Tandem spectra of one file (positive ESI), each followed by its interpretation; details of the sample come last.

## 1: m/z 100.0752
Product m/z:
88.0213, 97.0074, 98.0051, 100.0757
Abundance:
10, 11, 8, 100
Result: Ion formula probably C5H10NO+. Eluted at 32 s.

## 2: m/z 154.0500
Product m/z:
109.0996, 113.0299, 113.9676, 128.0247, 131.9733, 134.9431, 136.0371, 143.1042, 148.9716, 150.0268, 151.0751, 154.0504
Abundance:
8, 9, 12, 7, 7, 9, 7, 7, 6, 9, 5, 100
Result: Ion formula probably C7H8NO3+. Eluted at 37 s.

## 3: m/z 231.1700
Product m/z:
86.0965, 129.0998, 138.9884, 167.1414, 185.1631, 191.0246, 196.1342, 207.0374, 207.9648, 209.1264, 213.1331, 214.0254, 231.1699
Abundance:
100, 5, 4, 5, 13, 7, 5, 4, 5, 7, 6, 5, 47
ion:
C5H12N+, -, -, -, C10H21N2O+ (CH2O2 lost), -, -, -, -, -, -, -, precursor
Result: C11H23N2O3+; most likely C11H22N2O3 as [M+H]+. No structure assigned. Likely class: Carboxylic acids and derivatives. A better scan would help confirm this. Eluted at 46 s.
Chance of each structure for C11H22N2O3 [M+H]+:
  CCCCNCC(=O)NC(C(=O)O)C(C)C, p=0.30
  Leucylvaline, CC(C)CC(N)C(=O)NC(C(=O)O)C(C)C, p=0.11
  H-Ile-Val-OH, CCC(C)C(N)C(=O)NC(C(=O)O)C(C)C, p=0.06
  Valylleucine, CC(C)CC(NC(=O)C(N)C(C)C)C(=O)O, p=0.04
  not listed, p=0.49

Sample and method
Source: Homo sapiens
MS platform: maXis
Extract: methanol-water (1:1)
Material: feces
Method: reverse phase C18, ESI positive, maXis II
Clinical group: healthy
Data set: twin study
Tags: fecal, NAFLD, twins
